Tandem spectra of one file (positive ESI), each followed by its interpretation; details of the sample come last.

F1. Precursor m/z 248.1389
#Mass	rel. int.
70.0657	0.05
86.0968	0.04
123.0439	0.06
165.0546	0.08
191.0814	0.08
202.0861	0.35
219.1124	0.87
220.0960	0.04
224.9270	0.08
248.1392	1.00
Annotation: Tentative composition C13H18N3O2+. Estimated probability 0.53. RT = 421 s

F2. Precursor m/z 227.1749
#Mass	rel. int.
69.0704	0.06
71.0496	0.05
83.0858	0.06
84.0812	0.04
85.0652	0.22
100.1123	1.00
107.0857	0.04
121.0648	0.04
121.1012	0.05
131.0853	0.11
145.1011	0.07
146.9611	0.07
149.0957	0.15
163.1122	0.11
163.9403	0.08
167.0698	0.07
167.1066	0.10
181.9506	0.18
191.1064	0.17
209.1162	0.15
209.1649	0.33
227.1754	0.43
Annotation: Mass differences fit H2O to 209.1649. Tentative composition C12H23N2O2+. Estimated probability 0.84. RT = 420 s

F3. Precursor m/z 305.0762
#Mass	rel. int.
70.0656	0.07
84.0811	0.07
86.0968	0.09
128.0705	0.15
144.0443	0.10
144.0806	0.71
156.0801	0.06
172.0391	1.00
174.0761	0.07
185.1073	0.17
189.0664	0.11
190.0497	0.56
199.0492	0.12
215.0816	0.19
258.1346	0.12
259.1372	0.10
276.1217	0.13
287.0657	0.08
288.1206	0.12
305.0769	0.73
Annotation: Tentative composition C14H13N2O6+. The call may need more than this one scan. Estimated probability 0.62. RT = 421 s

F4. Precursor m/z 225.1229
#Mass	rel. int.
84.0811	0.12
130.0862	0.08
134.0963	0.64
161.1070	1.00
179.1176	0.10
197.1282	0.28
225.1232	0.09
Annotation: Mass differences fit CO to 197.1282, CH2O2 + H2O to 161.1070. Tentatively 2-amino-6-(2-formylpyrrol-1-yl)hexanoic acid, NC(CCCCn1cccc1C=O)C(=O)O (C11H16N2O3, [M+H]+). Likely class: Carboxylic acids and derivatives. Estimated probability 0.53. RT = 421 s.
Structure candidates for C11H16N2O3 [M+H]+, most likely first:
2-amino-6-(2-formylpyrrol-1-yl)hexanoic acid, NC(CCCCn1cccc1C=O)C(=O)O (0.53)
other (0.47)

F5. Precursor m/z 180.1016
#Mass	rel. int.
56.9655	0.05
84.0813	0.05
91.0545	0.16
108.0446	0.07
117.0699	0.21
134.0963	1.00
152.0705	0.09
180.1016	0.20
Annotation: Mass differences fit CH2O2 to 134.0963. Main product ions: 152.0705 C8H10NO2+, 134.0963 C9H12N+, 117.0699 C9H9+, 108.0446 C6H6NO+, 91.0545 C7H7+, 84.0813 C5H10N+. [M+H]+ of C10H13NO2, probably Homophenylalanine, NC(CCc1ccccc1)C(=O)O. Estimated probability 0.79. RT = 422 s.
Structure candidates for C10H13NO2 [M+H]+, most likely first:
Homophenylalanine, NC(CCc1ccccc1)C(=O)O (0.79)
other (0.21)

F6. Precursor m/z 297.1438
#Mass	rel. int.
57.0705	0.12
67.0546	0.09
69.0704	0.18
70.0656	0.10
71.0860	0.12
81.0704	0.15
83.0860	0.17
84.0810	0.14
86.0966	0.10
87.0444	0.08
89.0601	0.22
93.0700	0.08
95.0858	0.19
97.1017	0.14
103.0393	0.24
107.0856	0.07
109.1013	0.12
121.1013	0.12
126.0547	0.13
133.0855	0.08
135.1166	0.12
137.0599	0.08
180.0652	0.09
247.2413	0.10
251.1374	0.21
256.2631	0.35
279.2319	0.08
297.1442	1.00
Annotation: Tentative composition C14H21N2O5+. The call may need more than this one scan. Estimated probability 0.78. RT = 422 s.
Structure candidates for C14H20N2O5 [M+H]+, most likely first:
CC(=O)NC(CCCCn1cc(O)c(=O)cc1C)C(=O)O (in silico) (0.07)
CC(=O)NC(CCCCn1ccc(=O)c(O)c1C)C(=O)O (in silico) (0.05)
other (0.88)

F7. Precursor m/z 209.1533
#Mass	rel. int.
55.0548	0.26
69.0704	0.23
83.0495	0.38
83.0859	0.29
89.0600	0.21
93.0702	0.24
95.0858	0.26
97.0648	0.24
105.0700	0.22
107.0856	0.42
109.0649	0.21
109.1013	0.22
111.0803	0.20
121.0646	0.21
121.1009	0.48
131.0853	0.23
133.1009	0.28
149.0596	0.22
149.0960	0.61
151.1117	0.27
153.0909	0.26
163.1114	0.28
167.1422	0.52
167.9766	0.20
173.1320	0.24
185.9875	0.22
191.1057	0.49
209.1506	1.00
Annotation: Mass differences fit 2 H2O to 173.1320, C2H2O to 167.1422, C2H6O to 163.1114, C4H8 to 153.0909. Small ions: 149.0960 C10H13O+, 121.1009 C9H13+, 107.0856 C8H11+. RT = 422 s

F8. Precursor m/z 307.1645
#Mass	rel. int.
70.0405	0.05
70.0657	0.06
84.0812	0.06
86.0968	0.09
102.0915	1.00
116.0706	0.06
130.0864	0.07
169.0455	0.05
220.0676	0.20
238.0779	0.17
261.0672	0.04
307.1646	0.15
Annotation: Tentative composition C16H23N2O4+. The call may need more than this one scan. Estimated probability 0.70. RT = 417 s

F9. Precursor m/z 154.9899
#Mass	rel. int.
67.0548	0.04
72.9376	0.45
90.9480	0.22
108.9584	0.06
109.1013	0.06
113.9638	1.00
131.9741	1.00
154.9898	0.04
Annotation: Reads as inorganic or metal-containing ion. Estimated probability 0.80. RT = 422 s

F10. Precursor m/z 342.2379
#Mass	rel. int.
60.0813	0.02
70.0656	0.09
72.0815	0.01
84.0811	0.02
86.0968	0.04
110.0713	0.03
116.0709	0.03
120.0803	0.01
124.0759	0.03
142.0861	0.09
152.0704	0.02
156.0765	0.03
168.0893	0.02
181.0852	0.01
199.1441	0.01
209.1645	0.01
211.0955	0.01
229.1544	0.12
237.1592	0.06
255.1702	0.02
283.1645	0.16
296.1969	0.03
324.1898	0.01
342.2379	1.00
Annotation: Mass differences fit C2H6O to 296.1969, C3H9N to 283.1645. Peaks explained: 283.1645 C14H23N2O4+, 229.1544 C11H21N2O3+, 142.0861 C7H12NO2+. C17H32N3O4+; most likely C17H31N3O4 as [M+H]+. No structure assigned. Estimated probability 0.79. RT = 422 s

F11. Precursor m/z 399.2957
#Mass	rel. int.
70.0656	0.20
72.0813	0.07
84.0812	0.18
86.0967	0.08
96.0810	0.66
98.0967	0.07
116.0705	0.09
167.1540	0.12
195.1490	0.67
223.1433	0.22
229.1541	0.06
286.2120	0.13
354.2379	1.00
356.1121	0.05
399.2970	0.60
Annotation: Mass differences fit C2H7N to 354.2379. Small ions: 167.1540 C10H19N2+, 96.0810 C6H10N+, 84.0812 C5H10N+. Ranked ion formulas (unconfirmed): C20H39N4O4+ (score 0.45, explains 74%). RT = 416 s

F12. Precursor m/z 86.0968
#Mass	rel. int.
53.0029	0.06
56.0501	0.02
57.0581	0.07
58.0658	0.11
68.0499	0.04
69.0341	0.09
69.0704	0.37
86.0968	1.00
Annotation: Mass differences fit NH3 to 69.0704, C2H4 to 58.0658. RT = 417 s

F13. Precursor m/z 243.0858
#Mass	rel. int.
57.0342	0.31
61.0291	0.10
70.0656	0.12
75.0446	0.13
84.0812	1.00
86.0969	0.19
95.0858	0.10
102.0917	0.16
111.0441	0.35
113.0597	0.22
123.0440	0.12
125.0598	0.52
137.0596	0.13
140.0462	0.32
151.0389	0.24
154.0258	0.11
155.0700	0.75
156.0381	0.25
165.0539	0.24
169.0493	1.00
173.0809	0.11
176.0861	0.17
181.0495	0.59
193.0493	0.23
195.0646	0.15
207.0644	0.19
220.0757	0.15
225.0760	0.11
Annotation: Mass differences fit H2O to 225.0760, 2 H2O to 207.0644, C5H8O4 to 111.0441. Small ions: 169.0493 C8H9O4+, 155.0700 C8H11O3+, 84.0812 C5H10N+. RT = 415 s

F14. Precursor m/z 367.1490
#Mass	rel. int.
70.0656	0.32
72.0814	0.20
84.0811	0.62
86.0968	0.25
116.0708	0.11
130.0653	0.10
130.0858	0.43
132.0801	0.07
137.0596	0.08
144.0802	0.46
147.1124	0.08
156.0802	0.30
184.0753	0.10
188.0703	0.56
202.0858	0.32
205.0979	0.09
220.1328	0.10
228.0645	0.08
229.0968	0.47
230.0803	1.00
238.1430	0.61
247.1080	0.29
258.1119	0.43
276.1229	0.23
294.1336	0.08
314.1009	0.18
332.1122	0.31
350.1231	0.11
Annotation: Mass differences fit NH3 to 350.1231, H2O + NH3 to 332.1122. [M+H]+ of C17H22N2O7; a weak lead is 1-beta-D-Glucopyranosyl-L-tryptophan, NC(Cc1cn(C2OC(CO)C(O)C(O)C2O)c2ccccc12)C(=O)O or something close to it. Estimated probability 0.68. RT = 418 s.
Structure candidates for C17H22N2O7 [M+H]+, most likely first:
1-beta-D-Glucopyranosyl-L-tryptophan, NC(Cc1cn(C2OC(CO)C(O)C(O)C2O)c2ccccc12)C(=O)O (0.20)
Tryptophan 2-C-mannoside, NC(Cc1c(C2OC(CO)C(O)C(O)C2O)[nH]c2ccccc12)C(=O)O (0.07)
other (0.73)

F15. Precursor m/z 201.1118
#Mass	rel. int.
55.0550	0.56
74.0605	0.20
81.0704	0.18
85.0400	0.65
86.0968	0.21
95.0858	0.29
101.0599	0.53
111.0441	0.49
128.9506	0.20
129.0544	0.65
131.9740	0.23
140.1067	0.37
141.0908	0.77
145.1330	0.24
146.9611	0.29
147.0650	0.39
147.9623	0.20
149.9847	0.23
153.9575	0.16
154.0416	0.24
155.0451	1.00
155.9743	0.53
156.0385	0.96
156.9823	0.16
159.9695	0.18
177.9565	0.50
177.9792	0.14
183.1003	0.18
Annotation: The ion at 101.0599 would be the monomer if this is a proton-bound dimer. Mass differences fit C2H4O2 to 141.0908, C6H10O4 to 55.0550. Small ions: 141.0908 C8H13O2+, 129.0544 C6H9O3+, 101.0599 C5H9O2+. RT = 420 s

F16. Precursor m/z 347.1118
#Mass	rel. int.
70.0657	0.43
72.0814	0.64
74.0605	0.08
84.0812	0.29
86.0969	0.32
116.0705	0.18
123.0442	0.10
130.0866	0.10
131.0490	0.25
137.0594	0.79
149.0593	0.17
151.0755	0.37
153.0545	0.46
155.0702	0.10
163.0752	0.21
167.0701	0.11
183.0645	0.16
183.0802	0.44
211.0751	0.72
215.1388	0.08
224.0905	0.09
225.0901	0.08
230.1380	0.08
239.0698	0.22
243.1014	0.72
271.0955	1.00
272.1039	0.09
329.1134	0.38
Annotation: Small ions: 153.0545 C8H9O3+, 151.0755 C9H11O2+, 86.0969 C5H12N+. RT = 423 s

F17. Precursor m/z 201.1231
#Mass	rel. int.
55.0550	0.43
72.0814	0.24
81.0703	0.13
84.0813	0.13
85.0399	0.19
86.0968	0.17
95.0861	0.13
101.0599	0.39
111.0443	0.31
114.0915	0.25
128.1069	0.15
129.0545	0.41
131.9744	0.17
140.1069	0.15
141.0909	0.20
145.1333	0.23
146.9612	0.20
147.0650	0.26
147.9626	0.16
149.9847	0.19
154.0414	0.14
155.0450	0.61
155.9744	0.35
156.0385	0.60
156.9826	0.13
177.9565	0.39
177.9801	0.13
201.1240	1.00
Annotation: Mass differences fit C5H7NO3 to 72.0814. Tentative composition C9H17N2O3+. The call may need more than this one scan. RT = 421 s

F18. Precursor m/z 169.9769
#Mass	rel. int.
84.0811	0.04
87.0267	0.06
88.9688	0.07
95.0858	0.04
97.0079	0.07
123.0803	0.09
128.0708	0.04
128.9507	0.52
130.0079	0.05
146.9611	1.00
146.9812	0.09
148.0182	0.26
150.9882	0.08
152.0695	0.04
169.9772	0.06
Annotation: Reads as iron adduct ion (FeC4H6N2O2+). Estimated probability 0.77. RT = 419 s

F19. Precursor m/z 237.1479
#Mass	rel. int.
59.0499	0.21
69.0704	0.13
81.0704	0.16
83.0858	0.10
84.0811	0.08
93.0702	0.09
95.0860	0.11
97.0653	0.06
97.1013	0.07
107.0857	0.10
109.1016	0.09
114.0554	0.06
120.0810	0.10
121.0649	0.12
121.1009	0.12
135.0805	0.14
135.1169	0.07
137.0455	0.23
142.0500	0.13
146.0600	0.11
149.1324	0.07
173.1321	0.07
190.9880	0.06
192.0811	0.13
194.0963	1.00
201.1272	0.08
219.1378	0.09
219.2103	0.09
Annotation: Small ions: 135.0805 C9H11O+, 121.1009 C9H13+, 121.0649 C8H9O+. RT = 420 s

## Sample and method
Sample origin: Mus musculus
Treatment: high-fat diet
Study: The effect of Hyperoside in High-fat Fed mus on Metabolism
Keywords: hyperin, intestinal flora, transcriptomics, metabolomics
